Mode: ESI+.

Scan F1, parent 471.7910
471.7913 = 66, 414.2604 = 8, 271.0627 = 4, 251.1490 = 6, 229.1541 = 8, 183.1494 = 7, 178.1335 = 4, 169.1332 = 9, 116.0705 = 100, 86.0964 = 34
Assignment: By mass alone: 116.0705 C5H10NO2+, 86.0964 C5H12N+. Possible markers: 86.0964 (leucine or isoleucine immonium). RT = 6.0 min

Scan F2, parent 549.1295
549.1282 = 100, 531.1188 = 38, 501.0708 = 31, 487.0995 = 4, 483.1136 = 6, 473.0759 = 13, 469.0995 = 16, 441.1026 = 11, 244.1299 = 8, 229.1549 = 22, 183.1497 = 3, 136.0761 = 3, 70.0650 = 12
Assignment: Neutral losses: H2O to 531.1188. By mass alone: 70.0650 C4H8N+. Possible markers: 70.0650 (proline immonium). Formula candidates: C28H25N2O8S+ (score 0.13, explains 100%). RT = 6.5 min

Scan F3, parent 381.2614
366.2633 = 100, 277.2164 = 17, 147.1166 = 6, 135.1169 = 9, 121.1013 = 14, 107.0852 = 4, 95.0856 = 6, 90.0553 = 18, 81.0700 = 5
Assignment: By mass alone: 147.1166 C11H15+, 135.1169 C10H15+, 121.1013 C9H13+, 95.0856 C7H11+, 90.0553 C3H8NO2+, 81.0700 C6H9+. RT = 10.4 min

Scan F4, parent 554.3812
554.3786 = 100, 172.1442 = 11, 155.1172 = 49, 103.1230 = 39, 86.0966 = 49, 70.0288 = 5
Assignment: By mass alone: 103.1230 C5H15N2+, 86.0966 C5H12N+, 70.0288 C3H4NO+. Possible markers: 86.0966 (leucine or isoleucine immonium). RT = 9.1 min

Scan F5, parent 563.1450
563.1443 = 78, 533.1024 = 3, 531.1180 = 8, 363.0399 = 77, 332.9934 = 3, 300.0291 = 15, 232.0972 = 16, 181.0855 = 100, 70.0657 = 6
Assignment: By mass alone: 70.0657 C4H8N+. Formula candidates: C18H32N2O16P+ (score 0.08, explains 100%). RT = 8.1 min

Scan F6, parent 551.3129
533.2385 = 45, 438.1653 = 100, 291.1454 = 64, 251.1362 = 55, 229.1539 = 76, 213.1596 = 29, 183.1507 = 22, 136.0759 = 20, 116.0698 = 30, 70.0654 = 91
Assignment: By mass alone: 116.0698 C5H10NO2+, 70.0654 C4H8N+. Possible markers: 70.0654 (proline immonium). RT = 7.2 min

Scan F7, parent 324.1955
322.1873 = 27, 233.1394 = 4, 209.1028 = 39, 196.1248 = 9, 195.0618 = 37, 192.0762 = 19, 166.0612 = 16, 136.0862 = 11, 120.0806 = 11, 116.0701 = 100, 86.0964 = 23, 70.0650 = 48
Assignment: By mass alone: 120.0806 C8H10N+, 116.0701 C5H10NO2+, 86.0964 C5H12N+, 70.0650 C4H8N+. Possible markers: 86.0964 (leucine or isoleucine immonium), 70.0650 (proline immonium). RT = 4.7 min

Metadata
Organism or sample type: Burkholderia cenocepacia
Acquired on: impact II
Preparation in this study: Culture extracts by ethyl acetate or SPE, LC-MS/MS on a Bruker impact II QTOF, centroided mzXML, feature-based molecular networking with MZmine 2.
This injection: strain: J21315; medium: LB; extract: solid-phase extraction; time: 48 h
Data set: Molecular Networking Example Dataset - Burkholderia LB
